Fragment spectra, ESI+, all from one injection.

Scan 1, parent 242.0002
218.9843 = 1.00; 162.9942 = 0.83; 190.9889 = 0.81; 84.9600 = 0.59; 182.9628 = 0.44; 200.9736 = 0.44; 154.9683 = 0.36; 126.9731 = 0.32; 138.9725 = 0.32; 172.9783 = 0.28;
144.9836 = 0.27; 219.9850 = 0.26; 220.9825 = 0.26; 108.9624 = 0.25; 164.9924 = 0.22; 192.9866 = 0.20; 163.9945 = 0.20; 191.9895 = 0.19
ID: Likely inorganic or metal-containing ion. Confidence 0.80. Retention time: 0.5 min.

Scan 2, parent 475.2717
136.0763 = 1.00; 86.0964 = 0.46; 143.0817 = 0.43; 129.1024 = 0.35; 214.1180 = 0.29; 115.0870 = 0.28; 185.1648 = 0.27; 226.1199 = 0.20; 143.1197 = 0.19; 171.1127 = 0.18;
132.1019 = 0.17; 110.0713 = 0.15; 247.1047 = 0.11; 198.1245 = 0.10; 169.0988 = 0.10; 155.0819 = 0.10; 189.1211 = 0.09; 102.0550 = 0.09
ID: By mass alone: 155.0819 C7H11N2O2+, 143.0817 C6H11N2O2+, 136.0763 C8H10NO+, 132.1019 C6H14NO2+, 129.1024 C6H13N2O+, 115.0870 C5H11N2O+, 110.0713 C5H8N3+, 102.0550 C4H8NO2+, 86.0964 C5H12N+. Retention time: 3.4 min.

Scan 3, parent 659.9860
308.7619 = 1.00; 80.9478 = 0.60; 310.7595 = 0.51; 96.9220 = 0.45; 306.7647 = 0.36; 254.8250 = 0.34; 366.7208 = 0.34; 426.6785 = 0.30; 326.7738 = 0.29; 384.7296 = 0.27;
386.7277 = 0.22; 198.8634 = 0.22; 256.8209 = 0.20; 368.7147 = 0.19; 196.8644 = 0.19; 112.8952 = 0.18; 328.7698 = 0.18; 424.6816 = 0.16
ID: Likely inorganic or metal-containing ion. Confidence 0.80. Retention time: 0.6 min.

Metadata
Organism or sample type: Kyphosus
Acquired on: maXis
Material: gut digesta
Extract: 50% MeOH/H2O
Method: polar C18, ESI positive, DDA, maXis HD
Gut section: stomach
Project: Fishgut Samples from Kona June 2019
